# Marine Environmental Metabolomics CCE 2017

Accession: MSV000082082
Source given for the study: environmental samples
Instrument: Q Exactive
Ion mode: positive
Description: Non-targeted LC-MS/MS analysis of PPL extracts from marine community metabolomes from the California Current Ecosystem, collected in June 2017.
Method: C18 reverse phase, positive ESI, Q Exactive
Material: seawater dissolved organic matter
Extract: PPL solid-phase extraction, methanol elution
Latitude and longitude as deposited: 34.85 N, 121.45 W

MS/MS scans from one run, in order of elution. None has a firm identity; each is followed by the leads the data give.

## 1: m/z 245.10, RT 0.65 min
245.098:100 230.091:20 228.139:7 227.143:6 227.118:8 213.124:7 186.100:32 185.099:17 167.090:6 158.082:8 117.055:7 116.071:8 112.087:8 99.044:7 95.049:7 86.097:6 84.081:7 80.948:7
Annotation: By mass alone: 117.055 C5H9O3+, 116.071 C5H10NO2+, 112.087 C5H10N3+, 95.049 C6H7O+, 86.097 C5H12N+, 84.081 C5H10N+. Commonly read as 86.097 (leucine or isoleucine immonium), 84.081 (lysine or pipecolate immonium), though other structures fit. No confident formula. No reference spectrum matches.

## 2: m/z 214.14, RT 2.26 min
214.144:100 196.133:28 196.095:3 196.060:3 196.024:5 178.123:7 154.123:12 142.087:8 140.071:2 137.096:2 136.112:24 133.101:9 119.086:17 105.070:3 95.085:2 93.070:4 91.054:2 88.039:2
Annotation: No confident formula. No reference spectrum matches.

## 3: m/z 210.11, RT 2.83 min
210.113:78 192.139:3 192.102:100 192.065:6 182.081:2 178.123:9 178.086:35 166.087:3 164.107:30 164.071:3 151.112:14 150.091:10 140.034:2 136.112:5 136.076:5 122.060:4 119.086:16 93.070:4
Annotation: No confident formula. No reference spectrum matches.
